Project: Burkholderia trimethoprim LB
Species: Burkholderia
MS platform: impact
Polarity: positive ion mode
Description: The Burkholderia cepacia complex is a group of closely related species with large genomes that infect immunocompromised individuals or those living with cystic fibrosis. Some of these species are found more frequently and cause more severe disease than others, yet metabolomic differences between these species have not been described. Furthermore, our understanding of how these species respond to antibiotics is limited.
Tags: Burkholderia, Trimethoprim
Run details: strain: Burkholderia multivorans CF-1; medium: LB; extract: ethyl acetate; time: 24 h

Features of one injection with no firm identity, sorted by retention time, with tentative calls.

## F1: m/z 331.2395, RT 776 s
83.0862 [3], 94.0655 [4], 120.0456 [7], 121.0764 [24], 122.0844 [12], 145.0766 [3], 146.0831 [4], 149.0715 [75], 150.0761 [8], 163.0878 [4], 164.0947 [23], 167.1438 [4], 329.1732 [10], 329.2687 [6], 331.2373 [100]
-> Best ion formula, uncertain: C20H31N2O2+.
Peaks:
94.0655: C6H8N+
120.0456: C7H6NO+
121.0764: C7H9N2+
149.0715: C8H9N2O+
163.0878: C9H11N2O+
167.1438: C11H19O+
331.2373: C20H31N2O2+ precursor

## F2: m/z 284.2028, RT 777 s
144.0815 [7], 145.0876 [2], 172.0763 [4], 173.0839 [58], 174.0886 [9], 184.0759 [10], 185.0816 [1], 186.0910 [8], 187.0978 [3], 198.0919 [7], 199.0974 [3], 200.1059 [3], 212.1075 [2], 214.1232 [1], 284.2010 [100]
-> [M+H]+ of C19H25NO; best candidate, uncertain: 3-methyl-2-[(E)-non-2-enyl]-1H-quinolin-4-one, CCCCCCC=CCc1[nH]c2ccccc2c(=O)c1C. Class: Quinolines and derivatives.
Chance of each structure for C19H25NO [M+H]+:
62% 3-methyl-2-[(E)-non-2-enyl]-1H-quinolin-4-one, CCCCCCC=CCc1[nH]c2ccccc2c(=O)c1C
6% 2-methyl-3-[(Z)-non-2-enyl]-1H-quinolin-4-one, CCCCCCC=CCc1c(C)[nH]c2ccccc2c1=O
32% something else
Peaks:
144.0815: C10H10N+
172.0763: C11H10NO+
184.0759: C12H10NO+
186.0910: C12H12NO+ loss of C7H14
198.0919: C13H12NO+ loss of C6H14
200.1059: C13H14NO+ loss of C6H12
284.2010: C19H26NO+ precursor

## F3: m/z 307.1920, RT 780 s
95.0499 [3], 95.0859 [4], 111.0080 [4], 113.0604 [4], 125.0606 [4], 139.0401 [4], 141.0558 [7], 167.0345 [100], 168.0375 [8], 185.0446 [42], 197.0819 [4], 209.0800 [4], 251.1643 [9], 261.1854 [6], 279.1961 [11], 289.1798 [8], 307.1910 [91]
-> C18H27O4+; most likely C18H26O4 as [M+H]+. No structure assigned.
Chance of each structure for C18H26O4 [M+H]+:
20% 1-(2-hydroxy-5-propanoylfuran-3-yl)-2-methyldec-2-en-1-one, CCCCCCCC=C(C)C(=O)c1cc(C(=O)CC)oc1O
17% Iso-malleicyprol, CCCCCCCC=C(C)C(=O)c1cc(C2(O)CC2)oc1O
63% something else
Peaks:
95.0859: C7H11+
111.0080: C5H3O3+
113.0604: C6H9O2+
125.0606: C7H9O2+
139.0401: C7H7O3+
141.0558: C7H9O3+
167.0345: C8H7O4+
197.0819: C10H13O4+
209.0800: C11H13O4+ loss of C7H14
251.1643: C15H23O3+ loss of C3H4O
261.1854: C17H25O2+ loss of CH2O2
279.1961: C17H27O3+ loss of CO
289.1798: C18H25O3+ loss of H2O
307.1910: C18H27O4+ precursor

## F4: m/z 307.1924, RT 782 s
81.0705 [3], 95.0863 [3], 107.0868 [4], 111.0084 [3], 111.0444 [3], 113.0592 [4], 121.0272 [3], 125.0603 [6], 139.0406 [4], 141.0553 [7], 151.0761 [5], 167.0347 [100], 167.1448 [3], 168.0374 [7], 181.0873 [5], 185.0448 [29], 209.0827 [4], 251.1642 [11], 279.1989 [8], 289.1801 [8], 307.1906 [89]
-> C18H27O4+; most likely C18H26O4 as [M+H]+. No structure assigned.
Chance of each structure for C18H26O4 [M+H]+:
20% 1-(2-hydroxy-5-propanoylfuran-3-yl)-2-methyldec-2-en-1-one, CCCCCCCC=C(C)C(=O)c1cc(C(=O)CC)oc1O
17% Iso-malleicyprol, CCCCCCCC=C(C)C(=O)c1cc(C2(O)CC2)oc1O
63% something else
Peaks:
113.0592: C6H9O2+
125.0603: C7H9O2+
139.0406: C7H7O3+
141.0553: C7H9O3+
151.0761: C9H11O2+
167.0347: C8H7O4+
181.0873: C10H13O3+
251.1642: C15H23O3+ loss of C3H4O
279.1989: C17H27O3+ loss of CO
289.1801: C18H25O3+ loss of H2O
307.1906: C18H27O4+ precursor

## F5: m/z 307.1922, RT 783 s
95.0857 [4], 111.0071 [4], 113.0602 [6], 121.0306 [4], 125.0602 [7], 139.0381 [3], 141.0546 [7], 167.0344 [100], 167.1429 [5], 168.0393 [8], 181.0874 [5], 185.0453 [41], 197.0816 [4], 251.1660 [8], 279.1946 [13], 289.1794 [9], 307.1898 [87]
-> C18H27O4+; most likely C18H26O4 as [M+H]+. No structure assigned.
Chance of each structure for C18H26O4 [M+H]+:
20% 1-(2-hydroxy-5-propanoylfuran-3-yl)-2-methyldec-2-en-1-one, CCCCCCCC=C(C)C(=O)c1cc(C(=O)CC)oc1O
17% Iso-malleicyprol, CCCCCCCC=C(C)C(=O)c1cc(C2(O)CC2)oc1O
63% something else
Peaks:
113.0602: C6H9O2+
125.0602: C7H9O2+
141.0546: C7H9O3+
167.0344: C8H7O4+
167.1429: C11H19O+
181.0874: C10H13O3+
251.1660: C15H23O3+ loss of C3H4O
279.1946: C17H27O3+ loss of CO
289.1794: C18H25O3+ loss of H2O
307.1898: C18H27O4+ precursor

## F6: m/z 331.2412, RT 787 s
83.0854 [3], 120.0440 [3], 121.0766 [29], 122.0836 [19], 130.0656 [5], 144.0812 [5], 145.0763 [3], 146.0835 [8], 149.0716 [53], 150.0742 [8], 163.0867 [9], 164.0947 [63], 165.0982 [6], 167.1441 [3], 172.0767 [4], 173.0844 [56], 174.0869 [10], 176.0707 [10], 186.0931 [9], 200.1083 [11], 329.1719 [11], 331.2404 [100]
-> Best ion formula, uncertain: C20H31N2O2+. A better scan would help confirm this.
Peaks:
83.0854: C6H11+
120.0440: C7H6NO+
121.0766: C7H9N2+
130.0656: C9H8N+
144.0812: C10H10N+
145.0763: C9H9N2+
149.0716: C8H9N2O+
163.0867: C9H11N2O+
167.1441: C11H19O+
172.0767: C11H10NO+
176.0707: C10H10NO2+
186.0931: C12H12NO+
200.1083: C13H14NO+
331.2404: C20H31N2O2+ precursor

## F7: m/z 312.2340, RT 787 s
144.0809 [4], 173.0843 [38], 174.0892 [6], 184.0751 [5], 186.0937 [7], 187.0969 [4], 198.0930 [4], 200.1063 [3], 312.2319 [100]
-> Tentatively CCCCCCCCC=CCc1[nH]c2ccccc2c(=O)c1C or a related isomer (C21H29NO, [M+H]+).
Chance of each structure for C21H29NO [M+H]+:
56% CCCCCCCCC=CCc1[nH]c2ccccc2c(=O)c1C
4% CCCCCCCC=CCCc1cc(=O)c2ccccc2n1C (in silico)
40% something else
Peaks:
144.0809: C10H10N+
184.0751: C12H10NO+
186.0937: C12H12NO+
198.0930: C13H12NO+
200.1063: C13H14NO+
312.2319: C21H30NO+ precursor

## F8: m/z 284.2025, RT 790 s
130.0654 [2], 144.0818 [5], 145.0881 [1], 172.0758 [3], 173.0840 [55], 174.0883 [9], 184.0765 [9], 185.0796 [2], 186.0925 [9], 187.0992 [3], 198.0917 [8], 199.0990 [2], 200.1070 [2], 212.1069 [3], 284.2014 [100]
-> [M+H]+ of C19H25NO; best candidate, uncertain: 3-methyl-2-[(E)-non-2-enyl]-1H-quinolin-4-one, CCCCCCC=CCc1[nH]c2ccccc2c(=O)c1C.
Chance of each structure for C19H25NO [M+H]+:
62% 3-methyl-2-[(E)-non-2-enyl]-1H-quinolin-4-one, CCCCCCC=CCc1[nH]c2ccccc2c(=O)c1C
6% 2-methyl-3-[(Z)-non-2-enyl]-1H-quinolin-4-one, CCCCCCC=CCc1c(C)[nH]c2ccccc2c1=O
32% something else
Peaks:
130.0654: C9H8N+
144.0818: C10H10N+
172.0758: C11H10NO+
184.0765: C12H10NO+
186.0925: C12H12NO+ loss of C7H14
198.0917: C13H12NO+ loss of C6H14
200.1070: C13H14NO+ loss of C6H12
212.1069: C14H14NO+ loss of C5H12
284.2014: C19H26NO+ precursor
